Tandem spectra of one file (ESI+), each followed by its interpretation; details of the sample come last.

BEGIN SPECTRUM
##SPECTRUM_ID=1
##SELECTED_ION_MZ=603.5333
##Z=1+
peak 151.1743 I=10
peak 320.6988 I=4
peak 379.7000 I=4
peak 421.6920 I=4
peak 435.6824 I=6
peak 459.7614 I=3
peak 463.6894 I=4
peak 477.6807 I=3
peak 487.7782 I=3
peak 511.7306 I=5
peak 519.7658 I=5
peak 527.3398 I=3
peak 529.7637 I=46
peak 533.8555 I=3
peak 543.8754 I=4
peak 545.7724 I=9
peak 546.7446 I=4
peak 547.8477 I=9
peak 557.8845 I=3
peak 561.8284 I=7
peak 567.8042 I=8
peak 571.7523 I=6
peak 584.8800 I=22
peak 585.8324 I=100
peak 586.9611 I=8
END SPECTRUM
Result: Composition C39H71O4+; not identified further. This scan alone may not settle the call. Retention time: 4016 s.

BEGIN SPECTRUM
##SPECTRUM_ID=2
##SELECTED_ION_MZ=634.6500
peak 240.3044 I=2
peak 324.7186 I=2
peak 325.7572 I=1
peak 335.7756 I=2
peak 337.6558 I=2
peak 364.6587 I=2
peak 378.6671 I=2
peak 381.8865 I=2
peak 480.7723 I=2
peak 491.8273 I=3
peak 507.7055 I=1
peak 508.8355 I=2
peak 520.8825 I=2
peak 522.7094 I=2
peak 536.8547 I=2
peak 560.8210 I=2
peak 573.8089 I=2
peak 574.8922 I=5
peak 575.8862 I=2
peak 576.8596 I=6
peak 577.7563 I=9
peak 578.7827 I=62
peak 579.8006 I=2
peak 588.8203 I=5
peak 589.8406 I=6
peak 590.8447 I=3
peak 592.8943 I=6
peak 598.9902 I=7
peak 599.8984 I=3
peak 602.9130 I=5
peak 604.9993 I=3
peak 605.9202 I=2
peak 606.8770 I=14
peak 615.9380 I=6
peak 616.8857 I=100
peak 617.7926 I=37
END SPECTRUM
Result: Tentative composition C42H84NO2+. This scan alone may not settle the call. Retention time: 4025 s.

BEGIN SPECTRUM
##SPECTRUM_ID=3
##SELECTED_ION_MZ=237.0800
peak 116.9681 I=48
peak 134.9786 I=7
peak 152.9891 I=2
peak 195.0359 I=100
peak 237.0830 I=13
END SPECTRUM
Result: Likely calcium adduct ion: CaC8H21O3S+. Retention time: 4018 s.

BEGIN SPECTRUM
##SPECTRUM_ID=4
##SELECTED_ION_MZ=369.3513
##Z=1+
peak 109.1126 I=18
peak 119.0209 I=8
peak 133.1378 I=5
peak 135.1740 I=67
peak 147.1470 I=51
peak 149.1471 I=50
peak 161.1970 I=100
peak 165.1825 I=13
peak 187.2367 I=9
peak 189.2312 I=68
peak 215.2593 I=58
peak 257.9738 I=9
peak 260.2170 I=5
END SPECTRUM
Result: Composition C27H45+; not identified further. This scan alone may not settle the call. Much of the strong signal is not assigned to this ion. Retention time: 4017 s.

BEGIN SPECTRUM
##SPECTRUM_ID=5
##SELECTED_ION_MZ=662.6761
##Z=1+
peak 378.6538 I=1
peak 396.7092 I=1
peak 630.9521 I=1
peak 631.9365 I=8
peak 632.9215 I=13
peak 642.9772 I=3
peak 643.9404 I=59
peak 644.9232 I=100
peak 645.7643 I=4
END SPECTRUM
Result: Tentative composition C44H86NO2+. The selected precursor is its M+2 isotope peak. Retention time: 4041 s.

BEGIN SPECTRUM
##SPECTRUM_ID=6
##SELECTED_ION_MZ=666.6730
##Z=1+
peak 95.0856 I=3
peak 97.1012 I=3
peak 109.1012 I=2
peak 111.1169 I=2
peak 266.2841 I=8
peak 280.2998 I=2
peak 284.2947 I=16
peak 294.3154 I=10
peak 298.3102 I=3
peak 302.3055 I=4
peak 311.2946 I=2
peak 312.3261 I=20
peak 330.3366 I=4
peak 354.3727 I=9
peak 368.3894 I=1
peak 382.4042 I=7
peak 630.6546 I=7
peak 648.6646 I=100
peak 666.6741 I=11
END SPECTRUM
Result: Tentatively the lipid Cer 43:0;O2 (C43H87NO3, [M+H]+). Retention time: 4031 s.
Peaks: 266.2841 = C18H36N+; 284.2947 = C18H38NO+; 294.3154 = C20H40N+; 312.3261 = C20H42NO+; 330.3366 = C20H44NO2+; 354.3727 = C23H48NO+; 382.4042 = C25H52NO+; 630.6546 = C43H84NO+ (loss of 2 H2O); 648.6646 = C43H86NO2+ (loss of H2O); 666.6741 = precursor

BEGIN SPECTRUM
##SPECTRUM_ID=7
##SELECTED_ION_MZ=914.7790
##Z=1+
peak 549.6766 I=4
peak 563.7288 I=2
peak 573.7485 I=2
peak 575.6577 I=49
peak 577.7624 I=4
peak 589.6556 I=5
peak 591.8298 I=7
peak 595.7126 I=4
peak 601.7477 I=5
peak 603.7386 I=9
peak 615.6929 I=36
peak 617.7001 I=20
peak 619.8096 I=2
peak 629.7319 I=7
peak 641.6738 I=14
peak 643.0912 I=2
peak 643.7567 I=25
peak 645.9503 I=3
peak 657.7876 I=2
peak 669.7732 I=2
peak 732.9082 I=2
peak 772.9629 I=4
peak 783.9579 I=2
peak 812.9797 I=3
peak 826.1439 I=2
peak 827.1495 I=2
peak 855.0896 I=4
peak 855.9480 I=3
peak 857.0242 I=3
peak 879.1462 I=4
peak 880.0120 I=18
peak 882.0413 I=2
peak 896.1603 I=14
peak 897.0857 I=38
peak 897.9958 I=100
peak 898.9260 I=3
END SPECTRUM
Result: Tentative composition C57H104NO7+. Retention time: 4047 s.

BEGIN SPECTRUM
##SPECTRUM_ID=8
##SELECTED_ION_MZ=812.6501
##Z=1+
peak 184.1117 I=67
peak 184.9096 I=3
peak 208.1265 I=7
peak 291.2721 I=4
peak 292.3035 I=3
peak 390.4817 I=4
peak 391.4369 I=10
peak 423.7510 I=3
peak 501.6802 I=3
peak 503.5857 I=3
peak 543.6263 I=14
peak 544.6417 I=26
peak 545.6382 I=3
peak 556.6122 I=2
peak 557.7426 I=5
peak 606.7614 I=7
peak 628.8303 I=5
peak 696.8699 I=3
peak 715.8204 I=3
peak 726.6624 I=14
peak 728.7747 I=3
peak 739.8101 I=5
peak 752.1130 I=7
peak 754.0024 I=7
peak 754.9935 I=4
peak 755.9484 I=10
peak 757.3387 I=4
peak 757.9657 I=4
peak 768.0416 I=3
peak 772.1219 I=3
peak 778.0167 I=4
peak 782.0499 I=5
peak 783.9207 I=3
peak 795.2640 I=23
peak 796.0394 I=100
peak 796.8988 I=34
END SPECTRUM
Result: Tentative composition C47H91NO7P+. This scan alone may not settle the call. Retention time: 4076 s.

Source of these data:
Organism or sample type: Homo sapiens
Mass spectrometer: LTQ Orbitrap Velos
Preparation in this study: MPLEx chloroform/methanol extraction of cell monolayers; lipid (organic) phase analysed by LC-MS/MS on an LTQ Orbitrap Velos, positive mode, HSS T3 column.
Study design: Lipidomics of primary human airway epithelial cells infected with icMERS-CoV or mock-infected, sampled over a 0-48 h time course. The study asks how the host lipid profile changes during coronavirus infection.
Time: 48 h
Method: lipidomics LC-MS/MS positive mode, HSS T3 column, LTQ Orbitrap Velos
Material: primary human airway epithelial cells
Treatment: icMERS-CoV infection
Title: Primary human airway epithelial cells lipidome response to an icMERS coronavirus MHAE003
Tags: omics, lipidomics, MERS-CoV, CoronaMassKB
